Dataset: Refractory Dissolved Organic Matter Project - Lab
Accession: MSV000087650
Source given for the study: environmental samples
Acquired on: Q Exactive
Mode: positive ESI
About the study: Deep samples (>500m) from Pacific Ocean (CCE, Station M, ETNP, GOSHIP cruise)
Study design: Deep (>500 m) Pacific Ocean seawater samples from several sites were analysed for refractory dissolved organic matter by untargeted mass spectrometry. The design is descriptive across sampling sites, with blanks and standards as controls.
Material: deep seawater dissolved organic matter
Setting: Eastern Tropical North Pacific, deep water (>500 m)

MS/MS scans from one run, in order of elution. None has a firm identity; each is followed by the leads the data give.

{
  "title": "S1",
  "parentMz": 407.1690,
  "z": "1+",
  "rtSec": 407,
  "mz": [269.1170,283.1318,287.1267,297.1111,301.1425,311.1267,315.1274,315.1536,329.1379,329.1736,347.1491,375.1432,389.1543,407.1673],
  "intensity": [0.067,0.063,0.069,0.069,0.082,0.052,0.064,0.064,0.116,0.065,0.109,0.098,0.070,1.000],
  "ann": ["C17H17O3+","C18H19O3+","C17H19O4+","C18H17O4+","C18H21O4+","C19H19O4+ (C2H8O4 lost)","","","C19H21O5+ (C2H6O3 lost)","C20H25O4+ (CH2O4 lost)","C19H23O6+ (C2H4O2 lost)","C20H23O7+ (CH4O lost)","","C21H27O8+ precursor"]
}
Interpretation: Likely formula C21H26O8 ([M+H]+, ion C21H27O8+). (p = 0.86)

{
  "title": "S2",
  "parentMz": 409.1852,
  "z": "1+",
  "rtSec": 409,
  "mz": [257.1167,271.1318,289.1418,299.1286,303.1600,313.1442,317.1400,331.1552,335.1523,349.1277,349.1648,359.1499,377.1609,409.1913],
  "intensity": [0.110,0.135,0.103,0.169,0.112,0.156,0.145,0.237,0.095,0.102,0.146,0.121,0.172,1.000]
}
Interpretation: Precursor loses C2H4O2 to 349.1648. Candidate ion formulas, none certain: C22H25N4O4+ (91% of fragment height).

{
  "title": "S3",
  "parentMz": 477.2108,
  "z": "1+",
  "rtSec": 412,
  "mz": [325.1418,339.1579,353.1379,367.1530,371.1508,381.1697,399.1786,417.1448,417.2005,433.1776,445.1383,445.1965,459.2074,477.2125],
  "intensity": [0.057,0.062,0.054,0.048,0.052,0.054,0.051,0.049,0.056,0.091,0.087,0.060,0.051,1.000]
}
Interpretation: Likely formula C25H32O9 ([M+H]+, ion C25H33O9+).

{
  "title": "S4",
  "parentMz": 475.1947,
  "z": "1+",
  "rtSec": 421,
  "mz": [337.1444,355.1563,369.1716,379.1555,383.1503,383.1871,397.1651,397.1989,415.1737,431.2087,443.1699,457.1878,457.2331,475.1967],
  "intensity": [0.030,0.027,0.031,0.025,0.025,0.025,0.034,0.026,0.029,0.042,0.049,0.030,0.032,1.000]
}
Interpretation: Best ion formula, uncertain: C25H31O9+. This scan alone may not settle the call.

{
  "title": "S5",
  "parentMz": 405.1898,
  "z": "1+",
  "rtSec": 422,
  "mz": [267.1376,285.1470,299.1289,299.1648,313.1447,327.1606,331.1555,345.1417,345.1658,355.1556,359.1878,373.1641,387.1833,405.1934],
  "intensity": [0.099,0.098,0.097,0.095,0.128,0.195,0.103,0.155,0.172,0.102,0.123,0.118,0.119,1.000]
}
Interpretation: Precursor loses CH4O to 373.1641.

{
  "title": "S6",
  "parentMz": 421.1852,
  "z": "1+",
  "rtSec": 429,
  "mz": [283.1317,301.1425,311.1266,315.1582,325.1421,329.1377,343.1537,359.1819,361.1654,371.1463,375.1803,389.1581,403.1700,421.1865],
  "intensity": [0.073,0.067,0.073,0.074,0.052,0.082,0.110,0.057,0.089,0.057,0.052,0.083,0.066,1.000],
  "ann": ["C18H19O3+","C18H21O4+","C19H19O4+","C19H23O4+","C20H21O4+ (C2H8O4 lost)","C19H21O5+ (C3H8O3 lost)","C20H23O5+ (C2H6O3 lost)","","","C21H23O6+ (CH6O2 lost)","C21H27O6+ (CH2O2 lost)","C21H25O7+ (CH4O lost)","","C22H29O8+ precursor"]
}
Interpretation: Likely formula C22H28O8 ([M+H]+, ion C22H29O8+). (p = 0.89)

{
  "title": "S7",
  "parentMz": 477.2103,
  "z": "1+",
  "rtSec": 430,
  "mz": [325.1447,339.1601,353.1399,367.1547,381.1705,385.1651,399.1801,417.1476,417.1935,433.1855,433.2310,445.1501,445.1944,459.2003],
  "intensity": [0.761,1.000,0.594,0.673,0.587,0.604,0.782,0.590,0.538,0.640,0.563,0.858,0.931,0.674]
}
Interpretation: Ion formula C25H33O9+; adduct and structure open. This scan alone may not settle the call.

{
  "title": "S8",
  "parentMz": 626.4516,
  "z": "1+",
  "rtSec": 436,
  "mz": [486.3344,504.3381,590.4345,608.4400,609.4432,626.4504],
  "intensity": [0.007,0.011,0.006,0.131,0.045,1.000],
  "ann": ["","","","C37H58N3O4+ (H2O lost)","","C37H60N3O5+ precursor"]
}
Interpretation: Likely formula C37H59N3O5 ([M+H]+, ion C37H60N3O5+). (p = 0.88).
Structure candidates for C37H59N3O5 [M+H]+, most likely first: CCCCCC1C=CC(CCCCCC(C(=O)O)C(O)CCC2(O)CC(CC3=CCNC(N)=C3)CC2Cc2ccc[nH]2)C(O)C1 0.38; CCCCCC1C=CC(CCCCCC(C(=O)O)C(O)C2C=CC3C(Cc4ccnc(N)c4)C(CNCC)CC3(O)C2)C(O)C1 0.07; something else 0.55

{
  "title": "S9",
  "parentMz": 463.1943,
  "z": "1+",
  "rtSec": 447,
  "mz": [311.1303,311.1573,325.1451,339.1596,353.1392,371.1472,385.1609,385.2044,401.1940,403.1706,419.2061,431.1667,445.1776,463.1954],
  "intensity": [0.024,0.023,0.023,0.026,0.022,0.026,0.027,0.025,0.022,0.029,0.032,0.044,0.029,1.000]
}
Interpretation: Ion formula C24H31O9+; adduct and structure open. This scan alone may not settle the call.

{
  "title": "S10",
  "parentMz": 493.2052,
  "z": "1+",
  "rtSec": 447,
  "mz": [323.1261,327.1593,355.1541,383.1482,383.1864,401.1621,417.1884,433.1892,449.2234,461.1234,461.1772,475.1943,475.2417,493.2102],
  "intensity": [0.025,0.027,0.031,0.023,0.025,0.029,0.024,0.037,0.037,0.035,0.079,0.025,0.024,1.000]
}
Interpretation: Precursor loses H2O to 475.1943, CH4O to 461.1772.

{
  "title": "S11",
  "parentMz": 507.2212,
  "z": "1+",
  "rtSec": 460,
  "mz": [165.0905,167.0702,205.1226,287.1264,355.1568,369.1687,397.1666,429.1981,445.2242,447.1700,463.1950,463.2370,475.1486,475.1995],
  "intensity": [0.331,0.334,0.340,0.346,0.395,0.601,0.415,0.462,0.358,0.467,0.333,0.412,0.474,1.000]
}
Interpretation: Best ion formula, uncertain: C26H35O10+.

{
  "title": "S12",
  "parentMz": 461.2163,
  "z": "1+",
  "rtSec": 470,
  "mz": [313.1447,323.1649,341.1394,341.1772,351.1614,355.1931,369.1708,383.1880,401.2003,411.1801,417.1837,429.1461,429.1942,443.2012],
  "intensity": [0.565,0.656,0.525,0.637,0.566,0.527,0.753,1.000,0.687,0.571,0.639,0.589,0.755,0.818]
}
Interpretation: Best ion formula, uncertain: C25H33O8+. This scan alone may not settle the call.

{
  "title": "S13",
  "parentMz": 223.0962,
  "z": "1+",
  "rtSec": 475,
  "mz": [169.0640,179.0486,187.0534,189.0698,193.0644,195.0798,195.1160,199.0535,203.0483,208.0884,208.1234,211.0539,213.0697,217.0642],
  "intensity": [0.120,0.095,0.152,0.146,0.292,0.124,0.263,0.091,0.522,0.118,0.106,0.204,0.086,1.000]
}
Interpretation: Ion formula C12H15O4+; adduct and structure open. This scan alone may not settle the call.

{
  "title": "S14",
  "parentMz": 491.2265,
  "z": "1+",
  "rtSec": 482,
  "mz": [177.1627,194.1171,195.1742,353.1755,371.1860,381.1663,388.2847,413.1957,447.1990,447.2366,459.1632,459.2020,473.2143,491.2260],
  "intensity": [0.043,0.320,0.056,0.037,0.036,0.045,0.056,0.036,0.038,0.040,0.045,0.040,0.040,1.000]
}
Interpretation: Best ion formula, uncertain: C26H35O9+. This scan alone may not settle the call.

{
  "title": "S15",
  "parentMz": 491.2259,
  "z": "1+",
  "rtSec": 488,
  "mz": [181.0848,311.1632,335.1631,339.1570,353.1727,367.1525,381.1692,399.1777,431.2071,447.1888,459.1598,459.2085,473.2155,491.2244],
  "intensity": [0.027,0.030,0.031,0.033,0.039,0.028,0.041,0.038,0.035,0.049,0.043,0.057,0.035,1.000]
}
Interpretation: Best ion formula, uncertain: C26H35O9+.

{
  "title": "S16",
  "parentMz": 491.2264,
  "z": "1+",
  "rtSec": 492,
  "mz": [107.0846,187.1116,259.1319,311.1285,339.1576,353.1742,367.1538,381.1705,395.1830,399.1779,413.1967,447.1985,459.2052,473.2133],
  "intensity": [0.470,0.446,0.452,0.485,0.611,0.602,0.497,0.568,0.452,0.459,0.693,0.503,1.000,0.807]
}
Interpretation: Best ion formula, uncertain: C26H35O9+.

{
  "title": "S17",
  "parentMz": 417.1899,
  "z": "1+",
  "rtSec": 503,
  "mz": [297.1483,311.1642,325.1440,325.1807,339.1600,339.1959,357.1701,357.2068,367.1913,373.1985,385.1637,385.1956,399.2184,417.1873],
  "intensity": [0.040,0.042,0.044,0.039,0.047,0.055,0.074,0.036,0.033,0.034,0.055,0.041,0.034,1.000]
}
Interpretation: Precursor loses CH4O to 385.1637, CO2 to 373.1985.

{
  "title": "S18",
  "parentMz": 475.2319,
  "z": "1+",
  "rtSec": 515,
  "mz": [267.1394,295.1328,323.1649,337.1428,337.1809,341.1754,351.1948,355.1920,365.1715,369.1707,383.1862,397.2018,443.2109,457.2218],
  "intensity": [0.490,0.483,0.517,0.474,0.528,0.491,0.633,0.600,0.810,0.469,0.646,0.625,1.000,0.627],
  "ann": ["","C19H19O3+","","","","","C23H27O3+","","","","","","","C26H33O7+ (H2O lost)"]
}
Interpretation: Ion formula C26H35O8+; adduct and structure open. (p = 0.97)

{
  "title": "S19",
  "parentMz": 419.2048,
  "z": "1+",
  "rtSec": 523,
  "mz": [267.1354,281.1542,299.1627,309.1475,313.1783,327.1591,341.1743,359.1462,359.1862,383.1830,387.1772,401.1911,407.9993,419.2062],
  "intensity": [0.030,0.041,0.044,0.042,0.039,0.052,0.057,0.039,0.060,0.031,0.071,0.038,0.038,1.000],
  "ann": ["","","C19H23O3+","C20H21O3+","C20H25O3+","C20H23O4+ (C3H8O3 lost)","C21H25O4+ (C2H6O3 lost)","C20H23O6+ (C3H8O lost)","","C23H27O5+ (2 H2O lost)","","","","C23H31O7+ precursor"]
}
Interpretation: Best ion formula, uncertain: C23H31O7+. This scan alone may not settle the call. (p = 0.81).
Structure candidates for C23H30O7 [M+H]+, most likely first: CCOC1CC(C(=O)OC)C2(C)CCC3C(=O)OC(c4ccoc4)CC3(C)C2C1=O 0.11; something else 0.89

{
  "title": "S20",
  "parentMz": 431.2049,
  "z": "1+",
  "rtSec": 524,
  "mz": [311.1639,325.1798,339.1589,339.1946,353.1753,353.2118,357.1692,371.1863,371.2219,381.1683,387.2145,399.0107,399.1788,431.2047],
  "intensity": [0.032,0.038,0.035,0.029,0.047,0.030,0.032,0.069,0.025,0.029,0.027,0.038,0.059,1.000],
  "ann": ["C20H23O3+","C21H25O3+","C21H23O4+ (C3H8O3 lost)","C22H27O3+ (C2H4O4 lost)","","","C21H25O5+ (C3H6O2 lost)","","","C23H25O5+ (CH6O2 lost)","C23H31O5+ (CO2 lost)","","C23H27O6+ (CH4O lost)","C24H31O7+ precursor"]
}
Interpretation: Best ion formula, uncertain: C24H31O7+. This scan alone may not settle the call. (p = 0.88)

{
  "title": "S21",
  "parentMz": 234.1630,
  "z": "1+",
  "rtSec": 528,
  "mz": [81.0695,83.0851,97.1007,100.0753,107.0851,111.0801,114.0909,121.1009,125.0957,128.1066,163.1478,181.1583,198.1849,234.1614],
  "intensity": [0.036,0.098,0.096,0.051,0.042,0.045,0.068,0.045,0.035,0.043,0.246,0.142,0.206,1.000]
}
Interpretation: Fragments with one fitting formula: 163.1478 C12H19+, 128.1066 C7H14NO+, 114.0909 C6H12NO+, 100.0753 C5H10NO+, 97.1007 C7H13+, 83.0851 C6H11+.

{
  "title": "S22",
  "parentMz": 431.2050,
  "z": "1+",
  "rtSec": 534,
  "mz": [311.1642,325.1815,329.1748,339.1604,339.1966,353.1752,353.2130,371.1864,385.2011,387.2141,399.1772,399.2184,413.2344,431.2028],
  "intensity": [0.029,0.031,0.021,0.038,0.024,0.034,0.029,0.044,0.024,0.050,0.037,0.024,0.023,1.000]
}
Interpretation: Ion formula C24H31O7+; adduct and structure open. This scan alone may not settle the call.

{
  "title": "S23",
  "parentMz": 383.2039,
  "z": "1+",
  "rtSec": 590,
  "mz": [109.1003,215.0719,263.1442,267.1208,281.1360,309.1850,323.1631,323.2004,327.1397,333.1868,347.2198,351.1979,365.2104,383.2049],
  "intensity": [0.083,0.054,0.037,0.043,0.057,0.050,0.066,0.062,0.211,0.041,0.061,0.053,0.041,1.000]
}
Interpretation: Tentatively Tributyl citrate, CCCCOC(=O)CC(O)(CC(=O)OCCCC)C(=O)OCCCC (C18H32O7, [M+Na]+).

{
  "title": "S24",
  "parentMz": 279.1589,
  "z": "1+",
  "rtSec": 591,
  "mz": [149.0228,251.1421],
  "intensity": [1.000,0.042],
  "ann": ["C8H5O3+",""]
}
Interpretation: [M+H]+ of C16H22O4; a weak lead is Dibutyl phthalate, CCCCOC(=O)c1ccccc1C(=O)OCCCC or something close to it. Class: Benzene and substituted derivatives. (p = 0.50).
Structure candidates for C16H22O4 [M+H]+, most likely first: Dibutyl phthalate, CCCCOC(=O)c1ccccc1C(=O)OCCCC 0.50; Diisobutyl phthalate, CC(C)COC(=O)c1ccccc1C(=O)OCC(C)C 0.17; something else 0.33

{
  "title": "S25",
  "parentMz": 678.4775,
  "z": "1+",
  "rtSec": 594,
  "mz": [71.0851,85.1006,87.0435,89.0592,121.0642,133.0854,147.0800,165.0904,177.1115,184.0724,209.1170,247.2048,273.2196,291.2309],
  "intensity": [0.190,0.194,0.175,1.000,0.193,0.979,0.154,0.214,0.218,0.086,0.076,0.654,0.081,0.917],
  "ann": ["C5H11+","C6H13+","C4H7O2+","C4H9O2+","C8H9O+","C6H13O3+","C10H11O+","C10H13O2+","C8H17O4+","","C12H17O3+","C17H27O+","C19H29O+","C19H31O2+"]
}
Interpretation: [M+NH4]+ of C35H64O11; a weak lead is CCCCCCCCCc1ccc(OCCOCCOCCOCCOCCOCCOCCOCCOCCOCCO)cc1 or something close to it. (p = 0.52).
Structure candidates for C35H64O11 [M+NH4]+, most likely first: CCCCCCCCCc1ccc(OCCOCCOCCOCCOCCOCCOCCOCCOCCOCCO)cc1 0.18; CCCCCCC(C)(C)c1ccc(OCCOCCOCCOCCOCCOCCOCCOCCOCCOCCO)cc1 0.14; CC(C)CC(C)CC(C)c1ccc(OCCOCCOCCOCCOCCOCCOCCOCCOCCOCCO)cc1 0.06; something else 0.62

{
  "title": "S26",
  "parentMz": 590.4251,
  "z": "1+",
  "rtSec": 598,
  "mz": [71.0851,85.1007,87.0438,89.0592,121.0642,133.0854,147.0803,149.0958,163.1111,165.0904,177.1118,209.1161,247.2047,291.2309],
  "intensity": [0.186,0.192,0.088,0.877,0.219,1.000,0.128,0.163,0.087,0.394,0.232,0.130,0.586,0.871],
  "ann": ["C5H11+","C6H13+","C4H7O2+","","C8H9O+","","C10H11O+","C10H13O+","C11H15O+","C10H13O2+","","C12H17O3+","C17H27O+","C19H31O2+"]
}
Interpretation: [M+NH4]+ of C31H56O9; a weak lead is CCCCCCCCCc1ccc(OCCOCCOCCOCCOCCOCCOCCOCCO)cc1 or something close to it. (p = 0.52).
Structure candidates for C31H56O9 [M+NH4]+, most likely first: CCCCCCCCCc1ccc(OCCOCCOCCOCCOCCOCCOCCOCCO)cc1 0.30; CCCCCCC(C)(C)c1ccc(OCCOCCOCCOCCOCCOCCOCCOCCO)cc1 0.20; something else 0.50

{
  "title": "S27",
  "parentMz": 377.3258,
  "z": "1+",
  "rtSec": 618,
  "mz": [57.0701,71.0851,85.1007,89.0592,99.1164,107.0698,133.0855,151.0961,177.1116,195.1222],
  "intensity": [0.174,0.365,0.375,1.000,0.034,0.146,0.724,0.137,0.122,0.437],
  "ann": ["C4H9+","C5H11+","C6H13+","","","C4H11O3+","","C6H15O4+","","C8H19O5+"]
}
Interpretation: [M+H]+ of C21H44O5; a weak lead is 2-[2-[2-(2-tridecoxyethoxy)ethoxy]ethoxy]ethanol, CCCCCCCCCCCCCOCCOCCOCCOCCO or something close to it. Class: Organooxygen compounds. (p = 0.58).
Structure candidates for C21H44O5 [M+H]+, most likely first: 2-[2-[2-(2-tridecoxyethoxy)ethoxy]ethoxy]ethanol, CCCCCCCCCCCCCOCCOCCOCCOCCO 0.58; something else 0.42

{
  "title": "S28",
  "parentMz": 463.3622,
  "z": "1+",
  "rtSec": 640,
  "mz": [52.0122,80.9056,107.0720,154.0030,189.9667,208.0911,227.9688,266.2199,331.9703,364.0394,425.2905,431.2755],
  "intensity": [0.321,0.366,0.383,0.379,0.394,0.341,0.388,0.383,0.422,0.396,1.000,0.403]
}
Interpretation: Best ion formula, uncertain: C25H51O7+. This scan alone may not settle the call.

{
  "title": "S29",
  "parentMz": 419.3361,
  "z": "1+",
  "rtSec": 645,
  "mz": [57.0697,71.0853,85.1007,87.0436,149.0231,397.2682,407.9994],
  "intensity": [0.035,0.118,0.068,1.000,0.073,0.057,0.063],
  "ann": ["","C5H11+","C6H13+","C4H7O2+","","",""]
}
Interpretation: Likely formula C23H46O6 ([M+H]+, ion C23H47O6+). (p = 0.86).
Structure candidates for C23H46O6 [M+H]+, most likely first: 2-[2-[2-(2-tridecoxyethoxy)ethoxy]ethoxy]ethyl acetate, CCCCCCCCCCCCCOCCOCCOCCOCCOC(C)=O 0.26; CCCCOCCOCCOCCOCCCC(=O)OCCC(C)CC(C)(C)C 0.03; something else 0.71
